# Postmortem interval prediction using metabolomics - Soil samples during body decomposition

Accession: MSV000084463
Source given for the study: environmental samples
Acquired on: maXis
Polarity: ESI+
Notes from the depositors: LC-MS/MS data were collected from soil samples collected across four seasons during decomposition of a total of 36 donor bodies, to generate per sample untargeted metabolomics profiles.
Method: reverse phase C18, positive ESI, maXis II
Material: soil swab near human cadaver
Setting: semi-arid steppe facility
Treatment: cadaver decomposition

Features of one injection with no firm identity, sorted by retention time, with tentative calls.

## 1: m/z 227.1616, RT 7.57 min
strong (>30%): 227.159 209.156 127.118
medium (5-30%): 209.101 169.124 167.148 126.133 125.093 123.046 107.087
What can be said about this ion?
No confident formula. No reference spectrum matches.

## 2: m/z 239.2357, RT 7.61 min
strong (>30%): 239.237 [C16H31O+ precursor] 163.079 123.117 [C9H15+] 109.103 [C8H13+] 95.087 [C7H11+] 85.101 [C6H13+] 81.070 [C6H9+]
medium (5-30%): 179.183 137.118 97.103
What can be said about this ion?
Composition C16H31O+; not identified further. A better scan would help confirm this. Estimated probability 0.96.

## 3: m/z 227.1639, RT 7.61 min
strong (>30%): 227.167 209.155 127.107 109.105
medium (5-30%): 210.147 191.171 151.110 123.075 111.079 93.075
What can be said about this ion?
Neutral losses: H2O to 209.155. No confident formula. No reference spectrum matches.

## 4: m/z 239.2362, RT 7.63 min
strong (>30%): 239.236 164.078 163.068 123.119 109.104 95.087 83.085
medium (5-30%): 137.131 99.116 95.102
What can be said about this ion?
Best ion formula, uncertain: C16H31O+. Some main peaks are unassigned, so the spectrum may be mixed.

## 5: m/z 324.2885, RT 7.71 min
strong (>30%): 283.259 265.252 [C18H33O+ (C2H5NO lost)] 247.242 [C18H31+ (C2H7NO2 lost)]
medium (5-30%): 284.264 266.256 199.171 [C12H23O2+] 177.161 171.138 [C10H19O2+] 167.142 [C11H19O+] 163.149 [C12H19+]
What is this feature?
Best ion formula, uncertain: C20H38NO2+. Estimated probability 0.64.

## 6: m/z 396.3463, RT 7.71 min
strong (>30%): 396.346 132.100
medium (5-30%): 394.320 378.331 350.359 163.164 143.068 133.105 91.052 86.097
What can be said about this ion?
Composition C24H46NO3+; not identified further. A better scan would help confirm this.

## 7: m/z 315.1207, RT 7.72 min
strong (>30%): 149.058 [C9H9O2+]
medium (5-30%): 313.271 313.229 313.197 313.138 297.208 267.129 150.049 105.033 [C7H5O+] 97.107
What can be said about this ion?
[M+H]+ of C18H18O5; best candidate, uncertain: Diethylene glycol dibenzoate, O=C(OCCOCCOC(=O)c1ccccc1)c1ccccc1. Estimated probability 0.54.
Chance of each structure for C18H18O5 [M+H]+: Diethylene glycol dibenzoate, O=C(OCCOCCOC(=O)c1ccccc1)c1ccccc1 0.54; not listed 0.46

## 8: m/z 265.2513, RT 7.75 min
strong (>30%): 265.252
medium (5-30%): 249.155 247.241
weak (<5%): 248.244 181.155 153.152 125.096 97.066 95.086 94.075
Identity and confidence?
Composition C18H33O+; not identified further.
